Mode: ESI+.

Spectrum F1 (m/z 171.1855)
# MID (4-15%)
113.1076 [C6H13N2+ loss of C4H10] 72.0814 [C4H10N+ loss of C6H13N] 171.1854 [C10H23N2+ (precursor)] 155.1066 86.0970 [C5H12N+ loss of C5H11N] 101.1158 148.9770 130.9665 83.0861 [C6H11+ loss of C4H12N2] 150.0140 128.1435 [C8H18N+ loss of C2H5N] 95.0859
# HIGH (15-50%)
142.1464 67.0549 [C5H7+]
# TOP (>50%)
100.1125 [C6H14N+ loss of C4H9N] 109.1015
Annotation: Ion C10H23N2+, likely [M+H]+ of C10H22N2; structure open. Estimated probability 0.85. Elutes at 253 s.

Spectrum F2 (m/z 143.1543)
# MID (4-15%)
143.1543 [C8H19N2+ (precursor)] 102.9706 85.0766 [C4H9N2+ loss of C4H10] 98.0968 [C6H12N+ loss of C2H7N] 122.0194 62.9298 58.0659 [C3H8N+ loss of C5H11N] 101.1159 86.0969 [C5H12N+ loss of C3H7N] 56.9655 115.1187
# HIGH (15-50%)
121.9663 79.0185 84.9602 72.0814 [C4H10N+ loss of C4H9N] 88.0237 120.0237 70.0132 103.9559
# TOP (>50%)
100.1125 [C6H14N+ loss of C2H5N] 114.1154
Annotation: Ion C8H19N2+, likely [M+H]+ of C8H18N2; structure open. Estimated probability 0.81. Elutes at 253 s.

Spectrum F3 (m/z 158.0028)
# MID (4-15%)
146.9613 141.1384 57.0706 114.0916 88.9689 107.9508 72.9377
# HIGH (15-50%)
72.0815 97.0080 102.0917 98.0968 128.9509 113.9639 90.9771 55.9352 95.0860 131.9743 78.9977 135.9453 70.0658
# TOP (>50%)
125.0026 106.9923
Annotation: Formula: undetermined. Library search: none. Elutes at 254 s.

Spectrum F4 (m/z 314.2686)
# MID (4-15%)
109.1015 [C8H13+] 67.0550 [C5H7+] 93.0704 [C7H9+] 164.0786 121.1012 [C9H13+] 279.2319 [C18H31O2+ loss of H2O + NH3] 71.0863 [C5H11+] 83.0862 [C6H11+] 111.0807 [C7H11O+] 149.0598 261.2207 133.0651 [C9H9O+] 278.2472 85.1016 [C6H13+] 169.1223 [C10H17O2+] 91.8890
# HIGH (15-50%)
105.0338 [C7H5O+] 59.0499 [C3H7O+] 95.0860 [C7H11+] 81.0705 [C6H9+] 74.0971
# TOP (>50%)
163.0753
Annotation: Composition C18H36NO3+; not identified further. Estimated probability 1.00. Elutes at 254 s.

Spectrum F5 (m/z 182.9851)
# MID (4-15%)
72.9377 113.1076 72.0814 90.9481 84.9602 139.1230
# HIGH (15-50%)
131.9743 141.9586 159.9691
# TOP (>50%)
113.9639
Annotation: Reads as inorganic or metal-containing ion. Estimated probability 0.80. Elutes at 255 s.

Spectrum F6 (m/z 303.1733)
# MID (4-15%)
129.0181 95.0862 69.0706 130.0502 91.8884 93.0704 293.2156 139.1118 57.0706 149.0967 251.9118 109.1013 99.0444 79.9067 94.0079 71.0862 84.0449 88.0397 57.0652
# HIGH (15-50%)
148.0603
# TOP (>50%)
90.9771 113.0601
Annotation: Composition C14H27N2O3S+; not identified further. This scan alone may not settle the call. Much of the strong signal is not assigned to this ion. Elutes at 257 s.

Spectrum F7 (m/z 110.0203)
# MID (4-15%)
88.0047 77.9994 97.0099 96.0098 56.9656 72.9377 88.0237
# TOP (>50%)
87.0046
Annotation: Probably not a sample metabolite as such: magnesium adduct ion, MgC2H4N3O+. This scan alone may not settle the call. Estimated probability 0.89. Elutes at 258 s.

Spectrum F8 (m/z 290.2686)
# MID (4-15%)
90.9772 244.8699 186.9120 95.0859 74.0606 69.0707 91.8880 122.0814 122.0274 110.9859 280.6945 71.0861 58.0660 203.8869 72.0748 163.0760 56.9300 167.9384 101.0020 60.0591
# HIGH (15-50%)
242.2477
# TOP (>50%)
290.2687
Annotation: Composition C16H36NO3+; not identified further. This scan alone may not settle the call. Elutes at 259 s.

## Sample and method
Species: Homo sapiens
MS platform: Q Exactive
Study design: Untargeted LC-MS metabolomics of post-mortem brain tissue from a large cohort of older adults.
Material: brain tissue
Title: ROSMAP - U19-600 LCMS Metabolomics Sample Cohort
